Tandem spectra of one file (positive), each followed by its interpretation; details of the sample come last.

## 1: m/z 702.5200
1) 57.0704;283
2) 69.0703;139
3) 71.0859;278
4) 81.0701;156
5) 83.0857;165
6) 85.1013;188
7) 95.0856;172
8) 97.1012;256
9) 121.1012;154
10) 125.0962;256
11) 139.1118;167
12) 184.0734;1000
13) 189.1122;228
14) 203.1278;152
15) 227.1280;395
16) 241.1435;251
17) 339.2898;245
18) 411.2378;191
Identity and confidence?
Low-mass fragments fit 97.1012 C7H13+, 95.0856 C7H11+, 85.1013 C6H13+, 83.0857 C6H11+, 81.0701 C6H9+, 71.0859 C5H11+, 69.0703 C5H9+, 57.0704 C4H9+. Observed at 358 s.

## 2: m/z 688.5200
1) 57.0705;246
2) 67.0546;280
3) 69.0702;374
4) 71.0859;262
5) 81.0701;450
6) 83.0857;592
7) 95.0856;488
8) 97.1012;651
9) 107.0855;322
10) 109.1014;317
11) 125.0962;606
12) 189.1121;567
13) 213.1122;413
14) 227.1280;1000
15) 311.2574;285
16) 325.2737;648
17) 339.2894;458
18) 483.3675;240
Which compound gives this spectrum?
Ion formula probably C34H74NO12+. The call may need more than this one scan. Estimated probability 0.55. Observed at 359 s.
Peaks:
- 57.0705 C4H9+
- 67.0546 C5H7+
- 69.0702 C5H9+
- 71.0859 C5H11+
- 81.0701 C6H9+
- 83.0857 C6H11+
- 95.0856 C7H11+
- 97.1012 C7H13+
- 107.0855 C8H11+
- 109.1014 C8H13+
- 189.1121 C9H17O4+
- 213.1122 C11H17O4+
- 227.1280 C12H19O4+
- 311.2574 C19H35O3+
- 325.2737 C20H37O3+
- 339.2894 C21H39O3+
Ranked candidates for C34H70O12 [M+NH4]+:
- CCCCCCCCOCC(C)OCC(C)OCC(C)OCC(C)OCCOCCOCCOCCOCCOCCOCCO (in silico) (0.11)
- other (0.89)

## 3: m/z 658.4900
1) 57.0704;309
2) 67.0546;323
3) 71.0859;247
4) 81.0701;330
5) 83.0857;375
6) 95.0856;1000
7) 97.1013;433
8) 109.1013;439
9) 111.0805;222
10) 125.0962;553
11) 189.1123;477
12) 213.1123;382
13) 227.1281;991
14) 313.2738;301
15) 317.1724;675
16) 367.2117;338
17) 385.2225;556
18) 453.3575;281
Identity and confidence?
Ion formula probably C36H68NO9+. Observed at 360 s.
Peaks:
- 57.0704 C4H9+
- 67.0546 C5H7+
- 71.0859 C5H11+
- 81.0701 C6H9+
- 83.0857 C6H11+
- 95.0856 C7H11+
- 97.1013 C7H13+
- 109.1013 C8H13+
- 111.0805 C7H11O+
- 189.1123 C9H17O4+
- 213.1123 C11H17O4+
- 227.1281 C12H19O4+
- 313.2738 C19H37O3+
- 385.2225 C20H33O7+
- 453.3575 C27H49O5+

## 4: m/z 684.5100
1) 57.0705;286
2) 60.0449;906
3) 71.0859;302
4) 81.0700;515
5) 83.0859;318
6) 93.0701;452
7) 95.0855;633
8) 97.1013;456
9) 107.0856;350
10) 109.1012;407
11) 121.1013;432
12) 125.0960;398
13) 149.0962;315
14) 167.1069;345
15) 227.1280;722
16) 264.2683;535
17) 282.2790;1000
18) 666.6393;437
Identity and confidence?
Low-mass fragments fit 109.1012 C8H13+, 107.0856 C8H11+, 97.1013 C7H13+, 95.0855 C7H11+, 93.0701 C7H9+, 83.0859 C6H11+, 81.0700 C6H9+, 71.0859 C5H11+, 60.0449 C2H6NO+, 57.0705 C4H9+. Observed at 361 s.

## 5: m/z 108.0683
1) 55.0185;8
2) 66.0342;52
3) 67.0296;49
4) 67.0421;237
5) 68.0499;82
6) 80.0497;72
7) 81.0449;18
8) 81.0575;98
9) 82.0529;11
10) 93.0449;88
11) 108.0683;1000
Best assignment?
Precursor loses HCN to 81.0575. Low-mass fragments fit 93.0449 C5H5N2+, 81.0449 C4H5N2+, 80.0497 C5H6N+, 68.0499 C4H6N+, 67.0296 C3H3N2+, 66.0342 C4H4N+. Observed at 364 s.

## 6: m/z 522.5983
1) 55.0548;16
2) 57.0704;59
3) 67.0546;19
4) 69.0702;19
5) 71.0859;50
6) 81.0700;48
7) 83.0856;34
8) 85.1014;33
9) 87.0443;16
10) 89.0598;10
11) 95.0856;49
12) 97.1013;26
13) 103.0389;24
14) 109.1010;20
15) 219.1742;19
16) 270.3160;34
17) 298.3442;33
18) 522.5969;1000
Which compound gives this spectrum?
Composition C36H76N+; not identified further. Observed at 366 s.

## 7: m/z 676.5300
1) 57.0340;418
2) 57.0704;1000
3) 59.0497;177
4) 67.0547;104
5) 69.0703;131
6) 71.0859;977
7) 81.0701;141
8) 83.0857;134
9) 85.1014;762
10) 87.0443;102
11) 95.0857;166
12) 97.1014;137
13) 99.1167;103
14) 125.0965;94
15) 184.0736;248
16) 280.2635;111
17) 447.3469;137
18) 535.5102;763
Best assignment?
Precursor loses C2H8NO4P to 535.5102. Low-mass fragments fit 99.1167 C7H15+, 97.1014 C7H13+, 95.0857 C7H11+, 87.0443 C4H7O2+, 85.1014 C6H13+, 83.0857 C6H11+, 81.0701 C6H9+, 71.0859 C5H11+, 69.0703 C5H9+, 67.0547 C5H7+, 59.0497 C3H7O+, 57.0704 C4H9+, 57.0340 C3H5O+. Formula candidates: C37H75NO7P+ (score 0.31, explains 100%); C44H70NO4+ (score 0.15, explains 100%). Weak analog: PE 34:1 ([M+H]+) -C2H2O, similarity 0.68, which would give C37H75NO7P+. Observed at 366 s.

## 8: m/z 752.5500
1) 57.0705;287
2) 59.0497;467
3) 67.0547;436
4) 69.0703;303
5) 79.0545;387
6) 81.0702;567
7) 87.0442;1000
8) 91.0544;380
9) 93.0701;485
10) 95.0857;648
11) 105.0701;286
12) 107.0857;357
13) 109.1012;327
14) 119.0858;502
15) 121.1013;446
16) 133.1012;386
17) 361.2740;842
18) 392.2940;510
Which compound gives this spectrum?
Low-mass fragments fit 119.0858 C9H11+, 109.1012 C8H13+, 107.0857 C8H11+, 105.0701 C8H9+, 95.0857 C7H11+, 93.0701 C7H9+, 91.0544 C7H7+, 87.0442 C4H7O2+, 81.0702 C6H9+, 79.0545 C6H7+, 69.0703 C5H9+, 67.0547 C5H7+, 59.0497 C3H7O+, 57.0705 C4H9+. Observed at 368 s.

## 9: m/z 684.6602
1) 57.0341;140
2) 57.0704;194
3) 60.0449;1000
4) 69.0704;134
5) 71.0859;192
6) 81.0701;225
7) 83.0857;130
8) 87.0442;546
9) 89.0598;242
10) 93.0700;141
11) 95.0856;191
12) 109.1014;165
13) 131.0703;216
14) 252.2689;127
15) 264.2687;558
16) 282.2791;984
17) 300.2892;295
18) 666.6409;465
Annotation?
Low-mass fragments fit 109.1014 C8H13+, 95.0856 C7H11+, 93.0700 C7H9+, 89.0598 C4H9O2+, 87.0442 C4H7O2+, 83.0857 C6H11+, 81.0701 C6H9+, 71.0859 C5H11+, 69.0704 C5H9+, 60.0449 C2H6NO+, 57.0704 C4H9+, 57.0341 C3H5O+. Formula candidates: C41H86N3O4+ (score 0.11, explains 93%). Observed at 371 s.

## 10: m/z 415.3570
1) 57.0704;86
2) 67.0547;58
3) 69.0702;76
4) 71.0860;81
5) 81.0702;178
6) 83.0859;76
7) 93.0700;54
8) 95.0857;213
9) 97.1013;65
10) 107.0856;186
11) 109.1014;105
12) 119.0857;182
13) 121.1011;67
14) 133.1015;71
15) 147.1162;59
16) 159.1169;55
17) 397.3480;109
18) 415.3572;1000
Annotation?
Likely formula C28H46O2 ([M+H]+, ion C28H47O2+). Class: Steroids and steroid derivatives. Estimated probability 0.85. Observed at 373 s.
Peaks:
- 57.0704 C4H9+
- 67.0547 C5H7+
- 69.0702 C5H9+
- 71.0860 C5H11+
- 81.0702 C6H9+
- 83.0859 C6H11+
- 93.0700 C7H9+
- 95.0857 C7H11+
- 97.1013 C7H13+
- 107.0856 C8H11+
- 109.1014 C8H13+
- 119.0857 C9H11+
- 147.1162 C11H15+
- 159.1169 C12H15+
- 397.3480 C28H45O+ (H2O lost)
- 415.3572 C28H47O2+ precursor
Ranked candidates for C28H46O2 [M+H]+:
- 7-Ketocampesterol, CC(C)C(C)CCC(C)C1CCC2C3C(=O)C=C4CC(O)CCC4(C)C3CCC12C (0.12)
- CC(C)C(C)CCC(C)C1CCC2C3C(C=O)=C4CC(O)CCC4(C)C3CCC12C (0.10)
- 5a-Campestan-3,6-dion, CC(C)C(C)CCC(C)C1CCC2C3CC(=O)C4CC(=O)CCC4(C)C3CCC12C (0.04)
- CCC(CCCC1CCC2C3C(=O)C=C4CC(O)CCC4(C)C3CCC12C)C(C)C (0.04)
- CC(CCCC(C)(C)C)C1CCC2C3C(=O)C=C4CC(O)CCC4(C)C3CCC12C (0.03)
- other (0.67)

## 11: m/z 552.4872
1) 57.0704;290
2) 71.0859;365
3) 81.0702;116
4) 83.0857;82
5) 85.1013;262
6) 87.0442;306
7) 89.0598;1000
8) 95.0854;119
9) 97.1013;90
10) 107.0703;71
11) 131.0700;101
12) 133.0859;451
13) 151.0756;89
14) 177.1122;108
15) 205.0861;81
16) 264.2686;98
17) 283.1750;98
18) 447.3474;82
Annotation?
Likely formula C30H62O7 ([M+NH4]+, ion C30H66NO7+). Estimated probability 0.71. Observed at 375 s.
Peaks:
- 57.0704 C4H9+
- 71.0859 C5H11+
- 81.0702 C6H9+
- 83.0857 C6H11+
- 85.1013 C6H13+
- 87.0442 C4H7O2+
- 95.0854 C7H11+
- 97.1013 C7H13+
- 107.0703 C4H11O3+
- 131.0700 C6H11O3+
- 151.0756 C9H11O2+
- 264.2686 C18H34N+
- 283.1750 C12H27O7+
Ranked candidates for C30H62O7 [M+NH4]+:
- CCCCCCCCCCCCCCCCCCOCCOCCOCCOCCOCCOCCO (0.38)
- other (0.62)

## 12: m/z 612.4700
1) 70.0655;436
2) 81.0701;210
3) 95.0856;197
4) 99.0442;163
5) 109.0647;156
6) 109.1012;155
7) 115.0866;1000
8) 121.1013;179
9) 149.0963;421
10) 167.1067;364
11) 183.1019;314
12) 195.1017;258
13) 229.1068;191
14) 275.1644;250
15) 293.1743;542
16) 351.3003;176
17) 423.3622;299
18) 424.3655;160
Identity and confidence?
Low-mass fragments fit 115.0866 C5H11N2O+, 109.1012 C8H13+, 95.0856 C7H11+, 81.0701 C6H9+, 70.0655 C4H8N+. Observed at 379 s.

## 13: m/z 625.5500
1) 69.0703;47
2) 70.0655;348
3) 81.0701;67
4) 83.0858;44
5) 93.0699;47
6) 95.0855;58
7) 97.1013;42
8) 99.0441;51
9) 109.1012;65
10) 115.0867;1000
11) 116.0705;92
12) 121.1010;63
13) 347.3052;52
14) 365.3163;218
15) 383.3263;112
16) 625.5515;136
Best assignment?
[M+H]+ of C37H72N2O5; a weak lead is 5-amino-2-(9-tridecanoyloxynonadecanoylamino)pentanoic acid, CCCCCCCCCCCCC(=O)OC(CCCCCCCCCC)CCCCCCCC(=O)NC(CCCN)C(=O)O or something close to it. Class: Carboxylic acids and derivatives. Estimated probability 0.52. Observed at 382 s.
Peaks:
- 69.0703 C5H9+
- 70.0655 C4H8N+
- 81.0701 C6H9+
- 83.0858 C6H11+
- 93.0699 C7H9+
- 95.0855 C7H11+
- 97.1013 C7H13+
- 99.0441 C5H7O2+
- 109.1012 C8H13+
- 115.0867 C5H11N2O+
- 116.0705 C5H10NO2+
- 365.3163 C22H41N2O2+
- 383.3263 C22H43N2O3+
- 625.5515 C37H73N2O5+ precursor

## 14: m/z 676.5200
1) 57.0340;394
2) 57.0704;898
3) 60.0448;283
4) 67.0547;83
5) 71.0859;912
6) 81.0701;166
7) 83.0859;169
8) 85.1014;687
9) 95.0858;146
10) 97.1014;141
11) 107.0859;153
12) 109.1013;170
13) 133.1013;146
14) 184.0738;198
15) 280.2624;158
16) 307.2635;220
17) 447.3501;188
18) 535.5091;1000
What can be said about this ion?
Low-mass fragments fit 109.1013 C8H13+, 107.0859 C8H11+, 97.1014 C7H13+, 95.0858 C7H11+, 85.1014 C6H13+, 83.0859 C6H11+, 81.0701 C6H9+, 71.0859 C5H11+, 67.0547 C5H7+, 60.0448 C2H6NO+, 57.0704 C4H9+, 57.0340 C3H5O+. Observed at 382 s.

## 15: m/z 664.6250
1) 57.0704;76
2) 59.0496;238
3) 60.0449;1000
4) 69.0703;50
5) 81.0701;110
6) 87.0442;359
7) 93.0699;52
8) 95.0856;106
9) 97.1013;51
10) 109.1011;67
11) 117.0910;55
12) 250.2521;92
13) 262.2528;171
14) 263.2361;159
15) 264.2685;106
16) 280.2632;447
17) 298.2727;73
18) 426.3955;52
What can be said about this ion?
Likely the lipid Cer 42:1;O4 (C42H83NO5, [M+H-H2O]+). Estimated probability 0.78. Observed at 386 s.
Peaks:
- 57.0704 C4H9+
- 59.0496 C3H7O+
- 60.0449 C2H6NO+
- 69.0703 C5H9+
- 81.0701 C6H9+
- 87.0442 C4H7O2+
- 93.0699 C7H9+
- 95.0856 C7H11+
- 97.1013 C7H13+
- 109.1011 C8H13+
- 117.0910 C6H13O2+
- 250.2521 C17H32N+
- 262.2528 C18H32N+
- 263.2361 C18H31O+
- 264.2685 C18H34N+
- 280.2632 C18H34NO+
- 298.2727 C18H36NO2+
- 426.3955 C26H52NO3+

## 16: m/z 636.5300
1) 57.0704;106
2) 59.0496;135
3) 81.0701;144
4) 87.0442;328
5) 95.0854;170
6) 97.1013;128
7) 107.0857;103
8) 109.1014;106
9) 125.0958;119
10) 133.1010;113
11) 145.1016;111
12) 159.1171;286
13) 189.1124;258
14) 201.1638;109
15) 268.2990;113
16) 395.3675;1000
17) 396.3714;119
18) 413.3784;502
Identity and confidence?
Low-mass fragments fit 159.1171 C12H15+, 145.1016 C11H13+, 109.1014 C8H13+, 107.0857 C8H11+, 97.1013 C7H13+, 95.0854 C7H11+, 87.0442 C4H7O2+, 81.0701 C6H9+, 59.0496 C3H7O+, 57.0704 C4H9+. Observed at 388 s.

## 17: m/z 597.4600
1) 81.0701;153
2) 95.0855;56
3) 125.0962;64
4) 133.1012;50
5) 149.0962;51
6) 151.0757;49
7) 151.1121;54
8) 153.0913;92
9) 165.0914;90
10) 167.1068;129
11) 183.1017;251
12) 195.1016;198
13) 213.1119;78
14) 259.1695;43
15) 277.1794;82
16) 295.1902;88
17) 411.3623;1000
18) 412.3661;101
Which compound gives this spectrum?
Low-mass fragments fit 151.1121 C10H15O+, 95.0855 C7H11+, 81.0701 C6H9+. Observed at 390 s.

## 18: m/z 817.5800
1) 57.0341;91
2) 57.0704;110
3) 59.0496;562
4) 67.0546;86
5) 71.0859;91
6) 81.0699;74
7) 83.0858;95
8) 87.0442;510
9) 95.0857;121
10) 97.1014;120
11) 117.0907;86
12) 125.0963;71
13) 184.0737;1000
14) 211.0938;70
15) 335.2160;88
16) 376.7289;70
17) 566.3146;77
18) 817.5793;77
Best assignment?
Low-mass fragments fit 97.1014 C7H13+, 95.0857 C7H11+, 87.0442 C4H7O2+, 83.0858 C6H11+, 81.0699 C6H9+, 71.0859 C5H11+, 67.0546 C5H7+, 59.0496 C3H7O+, 57.0704 C4H9+, 57.0341 C3H5O+. Observed at 394 s.

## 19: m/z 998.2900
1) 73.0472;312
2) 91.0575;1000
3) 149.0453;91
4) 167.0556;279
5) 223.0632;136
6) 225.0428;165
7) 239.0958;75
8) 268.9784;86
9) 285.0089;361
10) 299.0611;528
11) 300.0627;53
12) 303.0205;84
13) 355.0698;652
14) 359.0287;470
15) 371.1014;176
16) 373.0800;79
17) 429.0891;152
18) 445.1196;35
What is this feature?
Reads as siloxane background ion. Estimated probability 0.95. Observed at 395 s.

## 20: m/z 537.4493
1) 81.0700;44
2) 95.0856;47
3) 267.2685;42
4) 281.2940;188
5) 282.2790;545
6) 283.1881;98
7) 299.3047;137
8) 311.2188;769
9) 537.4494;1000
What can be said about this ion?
Low-mass fragments fit 95.0856 C7H11+, 81.0700 C6H9+. Observed at 405 s.

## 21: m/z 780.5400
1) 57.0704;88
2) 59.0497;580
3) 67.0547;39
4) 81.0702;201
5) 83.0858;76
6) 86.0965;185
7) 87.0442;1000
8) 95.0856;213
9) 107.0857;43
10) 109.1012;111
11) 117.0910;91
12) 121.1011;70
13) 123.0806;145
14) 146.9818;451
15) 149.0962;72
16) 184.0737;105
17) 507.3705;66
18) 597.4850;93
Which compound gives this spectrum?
Tentatively the lipid HexCer 36:2;O3 (C42H79NO9, [M+K]+). Another ion of the same compound would help confirm this. Estimated probability 0.64. Observed at 407 s.
Peaks:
- 57.0704 C4H9+
- 59.0497 C3H7O+
- 81.0702 C6H9+
- 83.0858 C6H11+
- 86.0965 C5H12N+
- 87.0442 C4H7O2+
- 95.0856 C7H11+
- 107.0857 C8H11+
- 109.1012 C8H13+
- 117.0910 C6H13O2+
- 149.0962 C10H13O+
- 184.0737 C7H15KNO2+
- 507.3705 C30H51O6+

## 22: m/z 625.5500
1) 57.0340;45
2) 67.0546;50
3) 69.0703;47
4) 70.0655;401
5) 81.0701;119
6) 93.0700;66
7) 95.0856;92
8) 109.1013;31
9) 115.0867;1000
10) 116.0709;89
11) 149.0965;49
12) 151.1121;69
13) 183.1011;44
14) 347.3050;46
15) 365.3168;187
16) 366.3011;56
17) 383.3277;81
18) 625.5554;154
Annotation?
[M+H]+ of C37H72N2O5; a weak lead is 5-amino-2-(9-tridecanoyloxynonadecanoylamino)pentanoic acid, CCCCCCCCCCCCC(=O)OC(CCCCCCCCCC)CCCCCCCC(=O)NC(CCCN)C(=O)O or something close to it. Class: Carboxylic acids and derivatives. Estimated probability 0.52. Observed at 408 s.
Peaks:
- 57.0340 C3H5O+
- 67.0546 C5H7+
- 69.0703 C5H9+
- 70.0655 C4H8N+
- 81.0701 C6H9+
- 93.0700 C7H9+
- 95.0856 C7H11+
- 115.0867 C5H11N2O+
- 116.0709 C5H10NO2+
- 149.0965 C10H13O+
- 151.1121 C10H15O+
- 183.1011 C10H15O3+
- 365.3168 C22H41N2O2+
- 366.3011 C22H40NO3+
- 383.3277 C22H43N2O3+
- 625.5554 C37H73N2O5+ precursor

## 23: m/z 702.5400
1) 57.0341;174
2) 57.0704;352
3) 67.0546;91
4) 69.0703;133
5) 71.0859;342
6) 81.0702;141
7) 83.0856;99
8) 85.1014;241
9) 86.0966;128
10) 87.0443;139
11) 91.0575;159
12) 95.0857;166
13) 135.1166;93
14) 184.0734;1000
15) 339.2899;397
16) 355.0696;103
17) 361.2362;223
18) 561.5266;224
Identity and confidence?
Composition C39H77NO7P+; not identified further. Class: Glycerophospholipids. A better scan would help confirm this. Estimated probability 0.95. Observed at 409 s.
Peaks:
- 57.0341 C3H5O+
- 57.0704 C4H9+
- 67.0546 C5H7+
- 69.0703 C5H9+
- 71.0859 C5H11+
- 81.0702 C6H9+
- 83.0856 C6H11+
- 85.1014 C6H13+
- 86.0966 C5H12N+
- 87.0443 C4H7O2+
- 95.0857 C7H11+
- 135.1166 C10H15+
- 184.0734 C5H15NO4P+
- 339.2899 C21H39O3+
- 361.2362 C22H33O4+
- 561.5266 C37H69O3+

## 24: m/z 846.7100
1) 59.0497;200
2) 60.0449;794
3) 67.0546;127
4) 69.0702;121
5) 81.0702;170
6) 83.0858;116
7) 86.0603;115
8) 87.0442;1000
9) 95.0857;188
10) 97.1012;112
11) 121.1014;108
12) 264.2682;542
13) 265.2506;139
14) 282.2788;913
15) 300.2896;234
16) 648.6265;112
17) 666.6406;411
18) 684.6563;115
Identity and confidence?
Precursor loses C6H10O5 to 684.6563. Low-mass fragments fit 97.1012 C7H13+, 95.0857 C7H11+, 87.0442 C4H7O2+, 86.0603 C4H8NO+, 83.0858 C6H11+, 81.0702 C6H9+, 69.0702 C5H9+, 67.0546 C5H7+, 60.0449 C2H6NO+, 59.0497 C3H7O+. Observed at 410 s.

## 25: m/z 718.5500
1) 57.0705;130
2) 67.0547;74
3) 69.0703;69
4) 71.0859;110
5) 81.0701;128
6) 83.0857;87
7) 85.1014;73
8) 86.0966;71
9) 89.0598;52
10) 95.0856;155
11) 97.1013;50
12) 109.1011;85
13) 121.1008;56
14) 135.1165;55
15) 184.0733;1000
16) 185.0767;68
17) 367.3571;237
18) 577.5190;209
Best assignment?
Low-mass fragments fit 135.1165 C10H15+, 109.1011 C8H13+, 97.1013 C7H13+, 95.0856 C7H11+, 89.0598 C4H9O2+, 86.0966 C5H12N+, 85.1014 C6H13+, 83.0857 C6H11+, 81.0701 C6H9+, 71.0859 C5H11+, 69.0703 C5H9+, 67.0547 C5H7+, 57.0705 C4H9+. Observed at 410 s.

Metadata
Organism or sample type: Homo sapiens
Acquired on: Q Exactive
Study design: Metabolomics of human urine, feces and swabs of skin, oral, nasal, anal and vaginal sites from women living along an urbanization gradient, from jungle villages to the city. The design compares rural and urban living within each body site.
This injection: clinical group: healthy; method: C18 positive ESI, Q Exactive; material: nasal cavity; extract: ethanol-water (9:1)
Title: Amerindians UrbanizationGradient
Repository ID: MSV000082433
